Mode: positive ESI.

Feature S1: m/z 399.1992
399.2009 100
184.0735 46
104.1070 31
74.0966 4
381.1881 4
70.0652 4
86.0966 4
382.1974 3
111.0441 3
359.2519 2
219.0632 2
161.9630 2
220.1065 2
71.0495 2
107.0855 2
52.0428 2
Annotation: Fragments with one fitting formula: 111.0441 C6H7O2+, 104.1070 C5H14NO+, 86.0966 C5H12N+, 74.0966 C4H12N+, 70.0652 C4H8N+. No confident formula. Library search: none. It comes off at 2.2 min.

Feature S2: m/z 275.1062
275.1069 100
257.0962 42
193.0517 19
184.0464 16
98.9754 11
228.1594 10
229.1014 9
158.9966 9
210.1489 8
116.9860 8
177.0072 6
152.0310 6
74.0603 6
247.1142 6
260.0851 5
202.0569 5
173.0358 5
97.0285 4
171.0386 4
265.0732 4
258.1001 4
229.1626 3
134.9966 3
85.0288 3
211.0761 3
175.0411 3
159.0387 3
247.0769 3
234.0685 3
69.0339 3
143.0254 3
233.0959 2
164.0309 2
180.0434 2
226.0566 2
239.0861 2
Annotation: Best ion formula, uncertain: C19H15O2+. It comes off at 2.2 min.

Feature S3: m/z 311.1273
211.0754 100 C14H11O2+
253.0858 20 C16H13O3+
225.0911 11 C15H13O2+
212.0787 7
251.1067 6 C17H15O2+
275.1064 6 C19H15O2+
311.1236 5
183.0804 4 C13H11O+
269.1170 4 C17H17O3+
293.1163 4
249.0910 3
257.0960 3
199.0754 3
237.0910 3
235.0753 2
233.0961 2
265.1220 2
165.0698 2
181.0648 2
209.0963 2
254.0890 2
155.0856 2
95.0491 2
247.1119 1
231.0803 1
229.1013 1
207.0805 1
223.0755 1
Annotation: Likely formula C19H18O4 ([M+H]+, ion C19H19O4+). (p = 0.80). It comes off at 2.3 min.
Structure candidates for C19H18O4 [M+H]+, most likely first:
  O=C1CCc2ccc(O)c(c2)-c2cc(ccc2O)CCC(=O)C1 (in silico) (0.11)
  O=C1C=CC(O)Cc2ccc(O)c(c2)-c2cc(ccc2O)CC1 (0.06)
  none of these (0.83)

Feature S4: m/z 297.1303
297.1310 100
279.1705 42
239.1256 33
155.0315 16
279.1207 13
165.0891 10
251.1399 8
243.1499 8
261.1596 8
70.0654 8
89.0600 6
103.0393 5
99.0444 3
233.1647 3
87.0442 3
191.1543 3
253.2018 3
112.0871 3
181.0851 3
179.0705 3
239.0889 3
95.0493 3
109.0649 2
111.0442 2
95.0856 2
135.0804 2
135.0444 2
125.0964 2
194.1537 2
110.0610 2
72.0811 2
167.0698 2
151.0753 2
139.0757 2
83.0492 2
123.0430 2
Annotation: Losses from the precursor: H2O to 279.1207, C5H8O4 to 165.0891. Fragments with one fitting formula: 135.0804 C9H11O+, 112.0871 C5H10N3+, 111.0442 C6H7O2+, 109.0649 C7H9O+, 103.0393 C4H7O3+, 99.0444 C5H7O2+, 95.0856 C7H11+, 95.0493 C6H7O+, 89.0600 C4H9O2+, 87.0442 C4H7O2+, 70.0654 C4H8N+. No confident formula. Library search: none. It comes off at 2.3 min.

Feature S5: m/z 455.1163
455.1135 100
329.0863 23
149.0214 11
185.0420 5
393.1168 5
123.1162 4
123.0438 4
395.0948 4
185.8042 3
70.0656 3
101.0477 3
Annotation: Losses from the precursor: C2H4O2 to 395.0948. Fragments with one fitting formula: 123.0438 C7H7O2+, 70.0656 C4H8N+. Tentative formulas, best first: C25H19N4O3S+, score 0.25. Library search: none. It comes off at 2.3 min.

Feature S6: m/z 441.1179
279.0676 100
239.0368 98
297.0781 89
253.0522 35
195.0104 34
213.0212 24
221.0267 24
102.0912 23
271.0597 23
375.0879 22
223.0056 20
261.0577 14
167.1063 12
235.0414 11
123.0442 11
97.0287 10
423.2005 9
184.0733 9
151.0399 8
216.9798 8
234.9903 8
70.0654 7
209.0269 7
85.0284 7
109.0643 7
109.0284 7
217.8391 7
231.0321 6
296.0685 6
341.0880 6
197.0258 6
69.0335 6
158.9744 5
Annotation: Fragments with one fitting formula: 123.0442 C7H7O2+, 109.0284 C6H5O2+, 102.0912 C5H12NO+, 97.0287 C5H5O2+, 85.0284 C4H5O2+, 70.0654 C4H8N+, 69.0335 C4H5O+. No confident formula. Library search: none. It comes off at 2.3 min.

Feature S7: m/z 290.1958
139.0391 100 C7H7O3+
230.1389 65 C11H20NO4+
123.0441 47 C7H7O2+
184.1333 26 C10H18NO2+
130.0502 22 C5H8NO3+
147.0445 17 C9H7O2+
165.0548 16
212.1284 11 C11H18NO3+
244.1555 8
207.0660 7
231.1409 7
166.1232 4
98.9755 4
290.1984 4 C14H28NO5+ (precursor)
95.0494 4
99.0443 4
176.0554 3
275.1154 3
151.0395 3
163.1122 3
119.0857 3
161.0603 3
70.0656 3
123.0803 3
84.0446 3
179.0714 3
133.1017 3
135.0806 3
69.0339 2
274.1060 2
132.0292 2
107.0858 2
175.0767 2
95.0858 2
146.0815 2
109.0642 2
Annotation: Best ion formula, uncertain: C14H28NO5+. Another ion of the same compound would help confirm this. (p = 0.56). It comes off at 2.3 min.

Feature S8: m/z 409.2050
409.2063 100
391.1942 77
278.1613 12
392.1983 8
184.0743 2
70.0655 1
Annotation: Losses from the precursor: H2O to 391.1942. No confident formula. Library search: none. It comes off at 2.3 min.

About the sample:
Acquired on: Q Exactive
Sample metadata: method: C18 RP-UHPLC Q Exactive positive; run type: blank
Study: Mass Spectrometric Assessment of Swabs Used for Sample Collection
